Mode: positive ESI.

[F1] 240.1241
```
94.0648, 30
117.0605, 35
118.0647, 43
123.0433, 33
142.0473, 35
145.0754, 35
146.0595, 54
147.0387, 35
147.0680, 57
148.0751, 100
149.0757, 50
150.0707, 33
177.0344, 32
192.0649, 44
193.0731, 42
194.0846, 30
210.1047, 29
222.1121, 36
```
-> Formula candidates: C12H18NO4+ (54% of fragment height). Losses from the precursor: H2O to 222.1121, C6H10O4 to 94.0648. Fragments with one fitting formula: 118.0647 C8H8N+, 94.0648 C6H8N+. Eluted at 1.1 min.

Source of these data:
Listed for the study as a whole: Homo sapiens, Rattus norvegicus
Acquired on: maXis
Preparation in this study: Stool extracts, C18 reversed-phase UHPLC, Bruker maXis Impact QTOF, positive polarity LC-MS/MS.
Material: stool
Method: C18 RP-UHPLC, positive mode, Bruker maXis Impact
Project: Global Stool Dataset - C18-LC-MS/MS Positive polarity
